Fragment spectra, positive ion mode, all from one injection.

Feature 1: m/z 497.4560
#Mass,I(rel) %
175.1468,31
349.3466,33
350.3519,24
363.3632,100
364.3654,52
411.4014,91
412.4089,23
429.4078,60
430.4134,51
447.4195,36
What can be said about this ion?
Tentative composition C31H61O4+. Observed at 10.3 min.

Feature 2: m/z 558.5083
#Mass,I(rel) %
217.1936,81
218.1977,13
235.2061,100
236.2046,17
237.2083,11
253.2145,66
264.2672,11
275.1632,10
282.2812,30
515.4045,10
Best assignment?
Tentative composition C33H68NO5+. Observed at 10.5 min.

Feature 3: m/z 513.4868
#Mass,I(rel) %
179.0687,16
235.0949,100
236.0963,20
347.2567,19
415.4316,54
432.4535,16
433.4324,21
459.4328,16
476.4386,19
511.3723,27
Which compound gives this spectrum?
Tentative composition C32H65O4+. Much of the strong signal is not assigned to this ion. Observed at 10.0 min.

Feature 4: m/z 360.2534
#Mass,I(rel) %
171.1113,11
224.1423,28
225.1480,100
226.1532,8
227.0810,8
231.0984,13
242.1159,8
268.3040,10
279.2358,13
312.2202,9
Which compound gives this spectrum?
Tentative composition C22H34NO3+. Confidence 0.86. Observed at 8.0 min.
Peak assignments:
- 225.1480 C13H21O3+

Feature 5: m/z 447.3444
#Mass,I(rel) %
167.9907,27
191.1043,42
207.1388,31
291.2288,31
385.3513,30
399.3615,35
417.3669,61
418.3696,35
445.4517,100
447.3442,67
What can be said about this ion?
No confident formula. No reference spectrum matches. Observed at 9.7 min.

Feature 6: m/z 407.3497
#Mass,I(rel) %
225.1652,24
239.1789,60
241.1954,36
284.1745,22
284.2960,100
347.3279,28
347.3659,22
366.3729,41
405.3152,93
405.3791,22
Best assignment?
Precursor loses C2H4O2 to 347.3279. No confident formula. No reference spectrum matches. Observed at 9.7 min.

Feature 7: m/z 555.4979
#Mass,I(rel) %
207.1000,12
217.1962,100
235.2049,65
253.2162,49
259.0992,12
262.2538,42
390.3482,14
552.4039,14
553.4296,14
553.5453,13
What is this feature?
Tentative composition C34H67O5+. Another ion of the same compound would help confirm this. Observed at 10.2 min.

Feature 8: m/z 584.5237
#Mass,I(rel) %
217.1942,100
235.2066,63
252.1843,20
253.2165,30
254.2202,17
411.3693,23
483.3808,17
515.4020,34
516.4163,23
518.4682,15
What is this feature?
Tentative composition C35H70NO5+. Observed at 10.5 min.

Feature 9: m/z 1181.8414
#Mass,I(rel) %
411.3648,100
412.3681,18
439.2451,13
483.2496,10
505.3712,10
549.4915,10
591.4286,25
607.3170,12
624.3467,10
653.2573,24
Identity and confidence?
Composition C70H117O14+; not identified further. This scan alone may not settle the call. Observed at 8.0 min.

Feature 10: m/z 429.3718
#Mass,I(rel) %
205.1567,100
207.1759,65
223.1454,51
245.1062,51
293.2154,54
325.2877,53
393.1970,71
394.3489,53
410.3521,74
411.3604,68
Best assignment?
Tentative composition C29H49O2+. Observed at 7.4 min.

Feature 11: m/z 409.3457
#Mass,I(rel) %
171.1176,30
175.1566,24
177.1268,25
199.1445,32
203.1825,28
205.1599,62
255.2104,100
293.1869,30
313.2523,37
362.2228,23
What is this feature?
Tentative composition C29H45O+. Much of the strong signal is not assigned to this ion. Observed at 6.8 min.

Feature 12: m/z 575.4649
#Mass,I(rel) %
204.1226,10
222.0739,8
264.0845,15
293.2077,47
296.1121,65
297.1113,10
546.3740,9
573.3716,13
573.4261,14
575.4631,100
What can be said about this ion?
Tentative composition C34H64NaO5+. Another ion of the same compound would help confirm this. Observed at 9.7 min.

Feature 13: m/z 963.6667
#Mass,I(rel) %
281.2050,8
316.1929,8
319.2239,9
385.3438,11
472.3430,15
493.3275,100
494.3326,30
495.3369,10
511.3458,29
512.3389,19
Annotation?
Composition C60H92NaO8+; not identified further. This scan alone may not settle the call. Confidence 0.96. Observed at 7.4 min.
Peak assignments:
- 493.3275 C30H46NaO4+
- 385.3438 C25H46NaO+
- 319.2239 C18H32NaO3+

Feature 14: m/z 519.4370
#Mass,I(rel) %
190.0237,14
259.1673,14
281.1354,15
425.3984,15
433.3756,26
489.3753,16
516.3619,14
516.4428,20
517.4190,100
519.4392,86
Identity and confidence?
Tentative composition C31H60NaO4+. Another ion of the same compound would help confirm this. Observed at 10.4 min.

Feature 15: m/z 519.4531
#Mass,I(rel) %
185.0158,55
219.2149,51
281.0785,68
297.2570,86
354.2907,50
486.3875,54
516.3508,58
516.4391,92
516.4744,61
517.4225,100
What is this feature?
Tentative composition C30H64O4P+. Another ion of the same compound would help confirm this. Much of the strong signal is not assigned to this ion. Observed at 11.0 min.

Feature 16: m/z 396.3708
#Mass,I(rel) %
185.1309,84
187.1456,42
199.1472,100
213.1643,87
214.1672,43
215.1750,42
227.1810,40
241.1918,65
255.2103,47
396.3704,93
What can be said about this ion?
No confident formula. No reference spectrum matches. Observed at 9.3 min.

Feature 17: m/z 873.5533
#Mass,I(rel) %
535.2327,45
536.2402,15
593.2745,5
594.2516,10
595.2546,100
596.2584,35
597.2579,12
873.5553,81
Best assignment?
Tentative composition C54H73N4O6+. This scan alone may not settle the call. Confidence 0.71. Observed at 10.1 min.
Peak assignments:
- 873.5553 C54H73N4O6+ precursor
- 595.2546 C34H35N4O6+
- 593.2745 C35H37N4O5+
- 535.2327 C32H31N4O4+

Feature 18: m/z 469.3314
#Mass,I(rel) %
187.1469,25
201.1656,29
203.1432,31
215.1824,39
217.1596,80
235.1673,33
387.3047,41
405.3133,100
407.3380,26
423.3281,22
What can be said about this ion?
Composition C30H45O4+; not identified further. Observed at 6.8 min.

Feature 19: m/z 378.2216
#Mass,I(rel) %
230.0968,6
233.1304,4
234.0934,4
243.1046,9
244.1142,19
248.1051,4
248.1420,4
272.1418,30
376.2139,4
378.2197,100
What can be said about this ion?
Tentative composition C28H28N+. Observed at 7.5 min.

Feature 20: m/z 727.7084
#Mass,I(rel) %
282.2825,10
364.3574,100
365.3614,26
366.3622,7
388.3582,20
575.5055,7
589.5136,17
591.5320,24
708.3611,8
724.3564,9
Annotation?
Tentative composition C48H91N2O2+. This scan alone may not settle the call. Confidence 0.67. Observed at 9.2 min.
Peak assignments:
- 388.3582 C26H46NO+
- 364.3574 C24H46NO+

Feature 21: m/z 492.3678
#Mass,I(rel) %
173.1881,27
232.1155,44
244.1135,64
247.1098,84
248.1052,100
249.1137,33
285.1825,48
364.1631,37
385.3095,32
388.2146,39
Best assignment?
Tentative composition C29H50NO5+. Much of the strong signal is not assigned to this ion. Observed at 8.9 min.

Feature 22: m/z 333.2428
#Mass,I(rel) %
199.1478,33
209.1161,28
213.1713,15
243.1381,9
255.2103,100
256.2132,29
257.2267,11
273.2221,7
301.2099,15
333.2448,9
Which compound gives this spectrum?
Tentative composition C21H33O3+. Confidence 0.89. Observed at 6.8 min.
Peak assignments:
- 333.2448 C21H33O3+ precursor
- 273.2221 C19H29O+ (C2H4O2 lost)
- 257.2267 C19H29+ (C2H4O3 lost)
- 255.2103 C19H27+ (C2H6O3 lost)
- 209.1161 C12H17O3+
- 199.1478 C15H19+

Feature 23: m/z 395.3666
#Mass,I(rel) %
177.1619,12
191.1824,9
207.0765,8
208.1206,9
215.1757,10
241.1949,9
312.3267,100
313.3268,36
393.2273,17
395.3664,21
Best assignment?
Tentative composition C29H47+. This scan alone may not settle the call. Much of the strong signal is not assigned to this ion. Observed at 10.3 min.

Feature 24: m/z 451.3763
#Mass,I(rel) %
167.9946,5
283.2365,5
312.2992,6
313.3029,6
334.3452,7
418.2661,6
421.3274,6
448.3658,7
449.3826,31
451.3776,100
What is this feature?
Tentative composition C26H52NaO4+. Another ion of the same compound would help confirm this. Observed at 10.4 min.

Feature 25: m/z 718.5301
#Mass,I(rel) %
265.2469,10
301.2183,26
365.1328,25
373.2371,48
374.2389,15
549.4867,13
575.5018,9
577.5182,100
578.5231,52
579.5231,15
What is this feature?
Tentative composition C35H76NO13+. The call may need more than this one scan. Observed at 6.8 min.

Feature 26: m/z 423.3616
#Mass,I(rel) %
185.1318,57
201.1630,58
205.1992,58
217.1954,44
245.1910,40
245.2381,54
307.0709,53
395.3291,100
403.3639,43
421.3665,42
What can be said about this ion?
Tentative composition C30H47O+. Much of the strong signal is not assigned to this ion. Observed at 9.0 min.

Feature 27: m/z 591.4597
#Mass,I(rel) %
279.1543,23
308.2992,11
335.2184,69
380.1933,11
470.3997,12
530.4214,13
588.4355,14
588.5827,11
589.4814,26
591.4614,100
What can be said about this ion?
Tentative composition C34H64NaO6+. Observed at 10.8 min.

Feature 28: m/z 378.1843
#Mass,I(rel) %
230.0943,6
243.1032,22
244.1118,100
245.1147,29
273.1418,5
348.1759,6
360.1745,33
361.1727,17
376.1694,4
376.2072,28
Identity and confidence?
Precursor loses H2O to 360.1745. Ranked ion formulas (unconfirmed): C19H28N3O3S+ (score 0.34, explains 70%). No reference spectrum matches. Observed at 7.0 min.

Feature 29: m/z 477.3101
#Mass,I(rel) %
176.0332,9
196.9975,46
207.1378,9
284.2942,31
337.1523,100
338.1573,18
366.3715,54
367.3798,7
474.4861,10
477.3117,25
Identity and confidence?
Tentative composition C26H47NaO4P+. Confidence 0.53. Observed at 9.7 min.
Peak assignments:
- 477.3117 C26H47NaO4P+ precursor
- 337.1523 C16H27NaO4P+
- 196.9975 C6H7NaO4P+
Candidates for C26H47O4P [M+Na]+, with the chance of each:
- bis(8-methylnonyl) phenyl phosphate, CC(C)CCCCCCCOP(=O)(OCCCCCCCC(C)C)Oc1ccccc1: 0.31
- other: 0.69

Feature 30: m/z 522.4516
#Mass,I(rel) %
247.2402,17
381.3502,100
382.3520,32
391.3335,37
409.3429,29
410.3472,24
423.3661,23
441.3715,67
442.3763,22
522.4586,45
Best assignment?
Tentative composition C32H60NO4+. Observed at 10.2 min.

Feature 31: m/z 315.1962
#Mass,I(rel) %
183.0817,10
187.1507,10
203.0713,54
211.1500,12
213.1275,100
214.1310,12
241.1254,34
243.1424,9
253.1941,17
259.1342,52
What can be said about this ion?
Composition C20H27O3+; not identified further. This scan alone may not settle the call. Observed at 7.1 min.

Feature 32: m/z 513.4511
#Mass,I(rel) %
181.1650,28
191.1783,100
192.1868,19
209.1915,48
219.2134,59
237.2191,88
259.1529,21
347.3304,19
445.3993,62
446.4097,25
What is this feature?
Composition C31H61O5+; not identified further. Observed at 9.9 min.

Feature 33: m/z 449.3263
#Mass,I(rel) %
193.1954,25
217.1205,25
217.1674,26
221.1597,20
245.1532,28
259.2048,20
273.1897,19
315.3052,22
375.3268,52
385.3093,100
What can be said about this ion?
Tentative composition C27H45O5+. Observed at 7.4 min.

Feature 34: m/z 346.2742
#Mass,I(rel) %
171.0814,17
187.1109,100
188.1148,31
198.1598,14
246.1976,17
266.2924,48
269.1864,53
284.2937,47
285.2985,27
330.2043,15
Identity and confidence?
Tentative composition C22H36NO2+. Much of the strong signal is not assigned to this ion. Observed at 7.3 min.

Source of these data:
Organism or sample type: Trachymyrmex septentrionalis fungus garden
Acquired on: maXis
Material: fungus garden
Method: C18 reversed phase, ESI, maXis Q-TOF
Extract: dichloromethane/methanol
Title: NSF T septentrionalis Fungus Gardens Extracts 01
